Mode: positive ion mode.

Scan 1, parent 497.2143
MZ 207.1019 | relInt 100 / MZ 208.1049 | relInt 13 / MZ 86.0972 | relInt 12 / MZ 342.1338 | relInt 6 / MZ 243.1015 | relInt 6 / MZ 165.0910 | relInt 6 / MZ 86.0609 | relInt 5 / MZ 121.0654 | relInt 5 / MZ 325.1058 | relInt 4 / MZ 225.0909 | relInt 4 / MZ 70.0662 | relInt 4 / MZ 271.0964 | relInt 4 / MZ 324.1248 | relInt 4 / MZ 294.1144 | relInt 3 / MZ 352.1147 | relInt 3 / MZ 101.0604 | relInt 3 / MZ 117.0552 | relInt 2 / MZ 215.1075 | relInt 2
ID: Small ions: 121.0654 C8H9O+, 86.0972 C5H12N+, 86.0609 C4H8NO+. Retention time: 4.8 min.

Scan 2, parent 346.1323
MZ 165.0912 | relInt 100 | assignment C10H13O2+ / MZ 217.0498 | relInt 92 | assignment C12H9O4+ / MZ 137.0966 | relInt 48 | assignment C9H13O+ / MZ 183.1021 | relInt 36 | assignment C10H15O3+ / MZ 122.0275 | relInt 28 | assignment C3H8NO2S+ / MZ 218.0535 | relInt 22 / MZ 109.1018 | relInt 19 | assignment C8H13+ / MZ 121.0652 | relInt 17 | assignment C8H9O+ / MZ 303.0501 | relInt 12 / MZ 164.0378 | relInt 12 | assignment C5H10NO3S+ / MZ 101.0605 | relInt 11 | assignment C5H9O2+ / MZ 166.0948 | relInt 11 / MZ 83.0500 | relInt 10 | assignment C5H7O+ / MZ 299.1647 | relInt 9 / MZ 73.0658 | relInt 7 | assignment C4H9O+ / MZ 219.0546 | relInt 7 / MZ 189.0555 | relInt 7 | assignment C11H9O3+ / MZ 123.0809 | relInt 6 | assignment C8H11O+
ID: Ion C15H24NO6S+, likely [M+H]+ of C15H23NO6S; structure open. This scan alone may not settle the call. Retention time: 4.9 min.

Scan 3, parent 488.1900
MZ 488.1887 | relInt 100 | assignment C23H31NNaO9+ (precursor) / MZ 262.0688 | relInt 52 | assignment C11H13NNaO5+ / MZ 107.0498 | relInt 51 | assignment C7H7O+ / MZ 320.1100 | relInt 47 | assignment C14H19NNaO6+ / MZ 112.0374 | relInt 45 | assignment C3H7NNaO2+ / MZ 129.9962 | relInt 44 / MZ 209.1174 | relInt 35 | assignment C12H17O3+ / MZ 135.0810 | relInt 30 | assignment C9H11O+ / MZ 302.0999 | relInt 29 | assignment C14H17NNaO5+ / MZ 486.1741 | relInt 26 / MZ 187.0368 | relInt 23 | assignment C9H8NaO3+ / MZ 204.0775 | relInt 19 | assignment C10H13NaO3+• / MZ 284.0896 | relInt 18 | assignment C14H15NNaO4+ / MZ 151.0392 | relInt 17 | assignment C8H7O3+ / MZ 276.0849 | relInt 17 | assignment C12H15NNaO5+ / MZ 230.0547 | relInt 16 | assignment C11H11NaO4+• / MZ 355.0440 | relInt 16 / MZ 121.0651 | relInt 16 | assignment C8H9O+
ID: Tentative composition C23H31NNaO9+. Retention time: 4.8 min.

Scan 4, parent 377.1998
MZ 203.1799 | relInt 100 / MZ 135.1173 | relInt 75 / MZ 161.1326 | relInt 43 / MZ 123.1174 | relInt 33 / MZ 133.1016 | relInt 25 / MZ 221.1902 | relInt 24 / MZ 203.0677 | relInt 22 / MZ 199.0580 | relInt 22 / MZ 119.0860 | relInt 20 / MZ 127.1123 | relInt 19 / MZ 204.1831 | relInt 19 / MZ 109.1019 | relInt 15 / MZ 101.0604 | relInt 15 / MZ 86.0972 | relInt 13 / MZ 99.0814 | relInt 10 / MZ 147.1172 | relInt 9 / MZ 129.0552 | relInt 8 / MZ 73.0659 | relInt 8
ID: Small ions: 161.1326 C12H17+, 147.1172 C11H15+, 135.1173 C10H15+, 133.1016 C10H13+, 123.1174 C9H15+, 119.0860 C9H11+, 109.1019 C8H13+, 101.0604 C5H9O2+, 99.0814 C6H11O+, 86.0972 C5H12N+, 73.0659 C4H9O+. Retention time: 4.9 min.

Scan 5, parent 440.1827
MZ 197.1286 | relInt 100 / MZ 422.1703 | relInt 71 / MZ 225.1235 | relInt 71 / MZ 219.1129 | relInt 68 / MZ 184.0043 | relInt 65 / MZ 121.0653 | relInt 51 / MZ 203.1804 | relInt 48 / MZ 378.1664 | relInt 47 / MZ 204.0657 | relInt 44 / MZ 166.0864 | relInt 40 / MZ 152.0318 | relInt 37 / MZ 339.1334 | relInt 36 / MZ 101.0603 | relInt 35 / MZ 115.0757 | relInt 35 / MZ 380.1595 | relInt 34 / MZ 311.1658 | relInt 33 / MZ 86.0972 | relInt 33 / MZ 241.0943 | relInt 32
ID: Tentative formulas, best first: C23H26N3O6+, score 0.37. Small ions: 101.0603 C5H9O2+, 86.0972 C5H12N+. Retention time: 4.8 min.

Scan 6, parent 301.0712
MZ 259.0602 | relInt 100 | assignment C14H11O5+ loss of C2H2O / MZ 301.0710 | relInt 16 | assignment C16H13O6+ (precursor) / MZ 260.0635 | relInt 16 / MZ 191.0706 | relInt 7 / MZ 101.0604 | relInt 2 / MZ 299.1463 | relInt 2
ID: Tentative composition C16H13O6+. Retention time: 4.8 min.

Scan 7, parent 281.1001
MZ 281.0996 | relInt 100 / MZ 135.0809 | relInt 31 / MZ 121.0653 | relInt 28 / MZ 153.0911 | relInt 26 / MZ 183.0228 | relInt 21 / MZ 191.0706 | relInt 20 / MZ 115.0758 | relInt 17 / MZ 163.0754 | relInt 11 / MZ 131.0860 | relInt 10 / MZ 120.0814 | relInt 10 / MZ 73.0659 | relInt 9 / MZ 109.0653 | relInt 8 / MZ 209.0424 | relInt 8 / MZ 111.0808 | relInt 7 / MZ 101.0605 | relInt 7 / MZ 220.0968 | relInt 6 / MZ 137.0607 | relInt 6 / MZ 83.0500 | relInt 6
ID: Small ions: 131.0860 C10H11+, 120.0814 C8H10N+, 101.0605 C5H9O2+, 83.0500 C5H7O+, 73.0659 C4H9O+. Retention time: 4.8 min.

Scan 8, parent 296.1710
MZ 243.1228 | relInt 100 | assignment C12H19O5+ loss of 2 H2O + NH3 / MZ 71.0865 | relInt 32 | assignment C5H11+ / MZ 255.1203 | relInt 24 / MZ 163.0755 | relInt 19 | assignment C10H11O2+ / MZ 135.0809 | relInt 19 | assignment C9H11O+ / MZ 261.1332 | relInt 16 | assignment C12H21O6+ loss of H2O + NH3 / MZ 244.1262 | relInt 15 / MZ 105.0707 | relInt 13 | assignment C8H9+ / MZ 155.0683 | relInt 12 / MZ 107.0862 | relInt 11 | assignment C8H11+ / MZ 173.0447 | relInt 8 / MZ 121.0654 | relInt 8 | assignment C8H9O+ / MZ 86.0973 | relInt 7 | assignment C5H12N+ / MZ 101.0605 | relInt 7 | assignment C5H9O2+ / MZ 91.0552 | relInt 6 | assignment C7H7+ / MZ 169.0864 | relInt 6 | assignment C9H13O3+ / MZ 125.0238 | relInt 6 | assignment C6H5O3+ / MZ 139.0757 | relInt 6 | assignment C8H11O2+
ID: Tentative composition C12H26NO7+. Retention time: 4.8 min.

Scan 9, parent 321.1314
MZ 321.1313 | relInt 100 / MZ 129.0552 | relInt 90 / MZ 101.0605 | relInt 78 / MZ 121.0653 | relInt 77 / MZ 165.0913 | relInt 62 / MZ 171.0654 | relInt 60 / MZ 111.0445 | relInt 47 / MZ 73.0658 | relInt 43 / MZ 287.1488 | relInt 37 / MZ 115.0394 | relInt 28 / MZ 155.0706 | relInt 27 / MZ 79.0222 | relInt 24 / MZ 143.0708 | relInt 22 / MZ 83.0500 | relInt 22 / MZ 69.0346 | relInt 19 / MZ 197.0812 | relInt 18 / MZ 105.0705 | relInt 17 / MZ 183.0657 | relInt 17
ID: Tentative formulas, best first: C17H21O6+, score 0.16; C15H22NaO6+, score 0.09. Small ions: 115.0394 C5H7O3+, 105.0705 C8H9+, 101.0605 C5H9O2+, 83.0500 C5H7O+, 73.0658 C4H9O+, 69.0346 C4H5O+. Retention time: 4.9 min.

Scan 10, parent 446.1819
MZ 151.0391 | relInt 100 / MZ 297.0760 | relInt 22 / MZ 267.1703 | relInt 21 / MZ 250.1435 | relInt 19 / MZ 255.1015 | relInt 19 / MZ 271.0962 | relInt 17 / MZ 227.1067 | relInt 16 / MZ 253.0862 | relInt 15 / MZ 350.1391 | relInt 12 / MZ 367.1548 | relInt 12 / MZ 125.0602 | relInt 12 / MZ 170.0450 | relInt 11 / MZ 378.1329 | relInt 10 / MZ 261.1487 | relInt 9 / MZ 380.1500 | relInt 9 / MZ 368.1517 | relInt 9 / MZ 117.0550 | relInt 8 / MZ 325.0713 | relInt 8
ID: Tentative formulas, best first: C23H28NO8+, score 0.62. Under C23H28NO8+: assigned ions: 380.1500 C22H22NO5+, 368.1517 C21H22NO5+, 367.1548 C22H23O5+, 350.1391 C21H20NO4+, 297.0760 C17H13O5+, 271.0962 C16H15O4+, 261.1487 C16H21O3+, 255.1015 C16H15O3+, 253.0862 C16H13O3+, 250.1435 C14H20NO3+, 227.1067 C15H15O2+, 170.0450 C7H8NO4+, 151.0391 C8H7O3+, 125.0602 C7H9O2+, 117.0550 C5H9O3+. Retention time: 4.8 min.

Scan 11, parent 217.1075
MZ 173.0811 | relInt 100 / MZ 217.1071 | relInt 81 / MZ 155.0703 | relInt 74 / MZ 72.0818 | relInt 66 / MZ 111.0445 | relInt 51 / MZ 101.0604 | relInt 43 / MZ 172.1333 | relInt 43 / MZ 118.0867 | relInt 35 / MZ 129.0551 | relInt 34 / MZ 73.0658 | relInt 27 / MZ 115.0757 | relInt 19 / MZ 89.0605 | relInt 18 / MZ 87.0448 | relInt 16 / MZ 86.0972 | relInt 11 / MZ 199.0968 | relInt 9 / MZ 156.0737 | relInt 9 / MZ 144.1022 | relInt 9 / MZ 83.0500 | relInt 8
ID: Small ions: 101.0604 C5H9O2+, 89.0605 C4H9O2+, 87.0448 C4H7O2+, 86.0972 C5H12N+, 83.0500 C5H7O+, 73.0658 C4H9O+, 72.0818 C4H10N+. Retention time: 4.8 min.

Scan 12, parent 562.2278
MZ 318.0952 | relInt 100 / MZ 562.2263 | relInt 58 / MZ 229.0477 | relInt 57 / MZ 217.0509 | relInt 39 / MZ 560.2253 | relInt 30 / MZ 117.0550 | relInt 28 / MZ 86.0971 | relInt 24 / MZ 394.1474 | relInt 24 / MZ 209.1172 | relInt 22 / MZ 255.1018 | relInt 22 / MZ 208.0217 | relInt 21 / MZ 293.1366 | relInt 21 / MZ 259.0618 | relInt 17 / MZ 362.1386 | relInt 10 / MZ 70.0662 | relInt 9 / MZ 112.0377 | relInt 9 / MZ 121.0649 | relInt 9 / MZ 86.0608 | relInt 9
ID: Small ions: 117.0550 C5H9O3+, 86.0971 C5H12N+, 86.0608 C4H8NO+, 70.0662 C4H8N+. Retention time: 4.8 min.

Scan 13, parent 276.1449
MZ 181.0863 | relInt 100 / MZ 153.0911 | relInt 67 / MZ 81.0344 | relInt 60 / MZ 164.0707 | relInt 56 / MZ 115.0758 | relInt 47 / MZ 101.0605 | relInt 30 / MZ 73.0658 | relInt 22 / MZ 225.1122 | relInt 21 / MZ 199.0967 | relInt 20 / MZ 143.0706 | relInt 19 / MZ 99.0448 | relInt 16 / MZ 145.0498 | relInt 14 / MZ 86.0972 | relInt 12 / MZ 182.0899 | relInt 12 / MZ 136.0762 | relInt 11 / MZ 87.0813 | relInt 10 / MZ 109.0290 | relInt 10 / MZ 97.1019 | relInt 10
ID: Tentative formulas, best first: C12H22NO6+, score 0.68. Under C12H22NO6+: assigned ions: 199.0967 C10H15O4+, 181.0863 C10H13O3+, 164.0707 C9H10NO2+, 153.0911 C9H13O2+, 145.0498 C6H9O4+, 143.0706 C7H11O3+, 136.0762 C8H10NO+, 115.0758 C6H11O2+, 109.0290 C6H5O2+, 101.0605 C5H9O2+, 99.0448 C5H7O2+, 97.1019 C7H13+, 87.0813 C5H11O+, 86.0972 C5H12N+, 81.0344 C5H5O+, 73.0658 C4H9O+. Neutral losses: C8H13NO5 to 73.0658. Retention time: 4.8 min.

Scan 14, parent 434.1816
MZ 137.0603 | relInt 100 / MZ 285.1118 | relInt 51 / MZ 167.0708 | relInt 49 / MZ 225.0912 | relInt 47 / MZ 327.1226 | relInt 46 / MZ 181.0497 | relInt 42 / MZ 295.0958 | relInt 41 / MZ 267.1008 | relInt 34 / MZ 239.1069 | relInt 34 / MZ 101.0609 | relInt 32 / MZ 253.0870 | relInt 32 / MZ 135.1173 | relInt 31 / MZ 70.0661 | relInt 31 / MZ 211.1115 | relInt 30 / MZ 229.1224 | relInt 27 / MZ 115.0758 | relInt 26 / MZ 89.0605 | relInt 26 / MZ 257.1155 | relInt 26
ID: Small ions: 135.1173 C10H15+, 101.0609 C5H9O2+, 89.0605 C4H9O2+, 70.0661 C4H8N+. Retention time: 4.9 min.

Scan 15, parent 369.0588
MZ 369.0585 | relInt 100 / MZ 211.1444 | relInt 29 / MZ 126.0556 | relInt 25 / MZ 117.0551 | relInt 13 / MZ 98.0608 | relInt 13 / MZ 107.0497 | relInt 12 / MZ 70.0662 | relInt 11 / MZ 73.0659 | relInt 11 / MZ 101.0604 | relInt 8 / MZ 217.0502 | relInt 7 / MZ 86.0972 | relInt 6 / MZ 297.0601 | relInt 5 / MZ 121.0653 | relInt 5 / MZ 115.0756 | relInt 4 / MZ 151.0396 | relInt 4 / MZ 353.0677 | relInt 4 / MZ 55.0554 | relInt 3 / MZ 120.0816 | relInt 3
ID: Small ions: 126.0556 C6H8NO2+, 120.0816 C8H10N+, 117.0551 C5H9O3+, 107.0497 C7H7O+, 101.0604 C5H9O2+, 98.0608 C5H8NO+, 86.0972 C5H12N+, 73.0659 C4H9O+, 70.0662 C4H8N+, 55.0554 C4H7+. Retention time: 4.9 min.

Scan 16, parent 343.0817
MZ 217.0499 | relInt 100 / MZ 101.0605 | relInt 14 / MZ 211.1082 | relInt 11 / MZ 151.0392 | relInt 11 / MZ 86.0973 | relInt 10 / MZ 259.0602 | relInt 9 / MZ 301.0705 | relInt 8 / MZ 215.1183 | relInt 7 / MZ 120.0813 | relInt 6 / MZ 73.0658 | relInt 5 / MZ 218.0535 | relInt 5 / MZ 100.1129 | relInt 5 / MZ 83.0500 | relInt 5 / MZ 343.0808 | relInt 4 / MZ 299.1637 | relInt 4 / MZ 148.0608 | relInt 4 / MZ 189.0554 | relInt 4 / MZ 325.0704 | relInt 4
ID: Small ions: 120.0813 C8H10N+, 101.0605 C5H9O2+, 86.0973 C5H12N+, 73.0658 C4H9O+. Retention time: 4.8 min.

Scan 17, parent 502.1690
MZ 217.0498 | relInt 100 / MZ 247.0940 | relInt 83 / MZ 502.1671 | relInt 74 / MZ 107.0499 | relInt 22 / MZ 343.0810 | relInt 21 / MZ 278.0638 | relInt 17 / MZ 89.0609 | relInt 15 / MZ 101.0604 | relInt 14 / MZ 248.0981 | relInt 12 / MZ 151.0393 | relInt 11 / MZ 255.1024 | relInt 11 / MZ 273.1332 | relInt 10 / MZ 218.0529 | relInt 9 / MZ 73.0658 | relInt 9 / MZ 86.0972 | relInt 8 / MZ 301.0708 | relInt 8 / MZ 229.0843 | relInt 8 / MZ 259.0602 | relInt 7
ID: Small ions: 107.0499 C7H7O+, 101.0604 C5H9O2+, 89.0609 C4H9O2+, 86.0972 C5H12N+, 73.0658 C4H9O+. Retention time: 4.8 min.

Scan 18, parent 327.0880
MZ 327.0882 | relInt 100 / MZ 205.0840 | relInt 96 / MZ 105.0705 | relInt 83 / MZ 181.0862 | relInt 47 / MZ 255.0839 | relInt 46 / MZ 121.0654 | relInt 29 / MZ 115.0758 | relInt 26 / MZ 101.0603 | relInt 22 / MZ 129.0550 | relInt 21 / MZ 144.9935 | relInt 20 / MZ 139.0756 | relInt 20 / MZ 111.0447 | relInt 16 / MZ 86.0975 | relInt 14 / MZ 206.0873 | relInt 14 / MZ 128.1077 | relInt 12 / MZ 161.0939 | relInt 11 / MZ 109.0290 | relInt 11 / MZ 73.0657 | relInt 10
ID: Small ions: 128.1077 C7H14NO+, 121.0654 C8H9O+, 111.0447 C6H7O2+, 109.0290 C6H5O2+, 105.0705 C8H9+, 101.0603 C5H9O2+, 86.0975 C5H12N+, 73.0657 C4H9O+. Retention time: 4.9 min.

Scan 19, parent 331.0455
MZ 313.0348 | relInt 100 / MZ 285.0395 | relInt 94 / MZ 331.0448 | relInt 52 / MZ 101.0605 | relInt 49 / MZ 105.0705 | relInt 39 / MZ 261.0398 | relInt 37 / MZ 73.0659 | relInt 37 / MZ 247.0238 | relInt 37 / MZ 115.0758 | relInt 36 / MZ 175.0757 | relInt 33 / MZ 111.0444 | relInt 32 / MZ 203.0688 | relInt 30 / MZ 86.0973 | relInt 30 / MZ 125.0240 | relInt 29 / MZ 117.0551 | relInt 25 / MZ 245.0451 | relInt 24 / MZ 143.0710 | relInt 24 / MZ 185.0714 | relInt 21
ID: Tentative formulas, best first: C13H13N2NaO5P+, score 0.29; C14H13ClN2NaO4+, score 0.08. Neutral losses: C3H2O3 to 245.0451. Small ions: 125.0240 C6H5O3+, 117.0551 C5H9O3+, 105.0705 C8H9+, 101.0605 C5H9O2+, 86.0973 C5H12N+, 73.0659 C4H9O+. Retention time: 4.8 min.

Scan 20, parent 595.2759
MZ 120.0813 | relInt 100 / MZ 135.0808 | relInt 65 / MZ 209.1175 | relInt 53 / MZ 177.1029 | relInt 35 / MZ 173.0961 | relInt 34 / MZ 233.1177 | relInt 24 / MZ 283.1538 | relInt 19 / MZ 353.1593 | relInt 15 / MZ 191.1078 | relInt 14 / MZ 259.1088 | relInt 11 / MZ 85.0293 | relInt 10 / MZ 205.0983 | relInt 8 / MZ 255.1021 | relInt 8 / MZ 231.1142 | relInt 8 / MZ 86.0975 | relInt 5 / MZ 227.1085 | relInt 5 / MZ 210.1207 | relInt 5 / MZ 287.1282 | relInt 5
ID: Small ions: 120.0813 C8H10N+, 86.0975 C5H12N+, 85.0293 C4H5O2+. Retention time: 4.8 min.

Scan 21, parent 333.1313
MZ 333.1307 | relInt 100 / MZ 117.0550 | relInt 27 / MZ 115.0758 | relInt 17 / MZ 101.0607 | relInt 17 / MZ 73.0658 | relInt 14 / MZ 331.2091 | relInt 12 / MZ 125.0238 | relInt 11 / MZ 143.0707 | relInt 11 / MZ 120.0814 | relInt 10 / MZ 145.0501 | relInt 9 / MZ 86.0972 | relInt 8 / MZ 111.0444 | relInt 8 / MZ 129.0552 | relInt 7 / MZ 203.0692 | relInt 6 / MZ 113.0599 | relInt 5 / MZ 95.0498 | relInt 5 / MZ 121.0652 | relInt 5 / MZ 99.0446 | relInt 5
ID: Small ions: 120.0814 C8H10N+, 117.0550 C5H9O3+, 101.0607 C5H9O2+, 99.0446 C5H7O2+, 95.0498 C6H7O+, 86.0972 C5H12N+, 73.0658 C4H9O+. Retention time: 4.8 min.

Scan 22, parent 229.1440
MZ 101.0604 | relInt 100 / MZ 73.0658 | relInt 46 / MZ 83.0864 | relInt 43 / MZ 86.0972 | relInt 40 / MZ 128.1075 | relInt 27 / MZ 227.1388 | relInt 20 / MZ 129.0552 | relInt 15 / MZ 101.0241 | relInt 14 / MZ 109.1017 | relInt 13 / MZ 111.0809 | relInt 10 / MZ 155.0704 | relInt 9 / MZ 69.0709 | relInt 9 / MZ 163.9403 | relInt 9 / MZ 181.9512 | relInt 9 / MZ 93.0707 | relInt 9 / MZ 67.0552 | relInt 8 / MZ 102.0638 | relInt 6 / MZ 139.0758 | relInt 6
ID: Neutral losses: C6H10O4 to 83.0864. Small ions: 109.1017 C8H13+, 101.0604 C5H9O2+, 101.0241 C4H5O3+, 93.0707 C7H9+, 86.0972 C5H12N+, 83.0864 C6H11+, 73.0658 C4H9O+, 69.0709 C5H9+, 67.0552 C5H7+. Retention time: 4.9 min.

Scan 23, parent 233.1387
MZ 129.0552 | relInt 100 | assignment C6H9O3+ / MZ 174.0552 | relInt 87 / MZ 87.0813 | relInt 42 | assignment C5H11O+ / MZ 111.0446 | relInt 34 | assignment C6H7O2+ / MZ 105.0917 | relInt 27 | assignment C5H13O2+ / MZ 101.0605 | relInt 22 | assignment C5H9O2+ / MZ 83.0500 | relInt 15 | assignment C5H7O+ / MZ 59.0503 | relInt 15 | assignment C3H7O+ / MZ 135.0446 | relInt 13 | assignment C8H7O2+ loss of C3H14O3 / MZ 175.0585 | relInt 12 / MZ 73.0658 | relInt 12 | assignment C4H9O+ / MZ 133.0287 | relInt 11 / MZ 191.0704 | relInt 10 / MZ 181.0354 | relInt 9 / MZ 187.0976 | relInt 9 | assignment C9H15O4+ loss of C2H6O / MZ 69.0709 | relInt 8 | assignment C5H9+ / MZ 217.1072 | relInt 7 | assignment C10H17O5+ loss of CH4 / MZ 97.1021 | relInt 6 | assignment C7H13+
ID: Tentative composition C11H21O5+. Retention time: 4.9 min.

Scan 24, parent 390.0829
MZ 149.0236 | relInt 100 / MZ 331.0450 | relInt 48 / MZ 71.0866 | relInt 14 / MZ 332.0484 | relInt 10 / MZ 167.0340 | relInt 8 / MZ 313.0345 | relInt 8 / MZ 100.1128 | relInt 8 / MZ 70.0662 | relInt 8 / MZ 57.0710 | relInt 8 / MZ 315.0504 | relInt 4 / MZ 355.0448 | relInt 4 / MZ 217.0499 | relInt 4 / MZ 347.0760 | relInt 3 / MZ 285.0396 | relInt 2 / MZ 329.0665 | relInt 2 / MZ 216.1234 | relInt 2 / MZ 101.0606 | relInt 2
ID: Tentative formulas, best first: C18H16NO9+, score 0.57; C19H20NO4S2+, score 0.13. Under C18H16NO9+: assigned ions: 355.0448 C18H11O8+, 331.0450 C16H11O8+, 315.0504 C16H11O7+, 313.0345 C16H9O7+, 167.0340 C8H7O4+, 149.0236 C8H5O3+, 57.0710 C4H9+. Retention time: 4.9 min.

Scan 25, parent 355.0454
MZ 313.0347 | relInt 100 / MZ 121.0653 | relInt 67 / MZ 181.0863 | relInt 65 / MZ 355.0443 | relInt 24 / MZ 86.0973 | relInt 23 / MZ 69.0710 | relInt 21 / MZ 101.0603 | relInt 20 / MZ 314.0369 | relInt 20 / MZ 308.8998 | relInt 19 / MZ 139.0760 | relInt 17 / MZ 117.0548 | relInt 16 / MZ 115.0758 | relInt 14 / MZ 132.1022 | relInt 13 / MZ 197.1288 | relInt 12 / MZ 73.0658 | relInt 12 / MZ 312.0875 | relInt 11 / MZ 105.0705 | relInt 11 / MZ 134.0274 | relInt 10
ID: Tentative formulas, best first: C10H17N2O8P2+, score 0.43. Neutral losses: C2H2O to 313.0347. Small ions: 117.0548 C5H9O3+, 105.0705 C8H9+, 101.0603 C5H9O2+, 86.0973 C5H12N+, 73.0658 C4H9O+, 69.0710 C5H9+. Retention time: 4.9 min.

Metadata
Organism: Fusarium fujikuroi
Instrument: Q Exactive
Material: culture extract
Treatment: unconditioned medium control
Medium: low-nitrogen ICI medium (6 mM NH4NO3)
Project: Fusarium
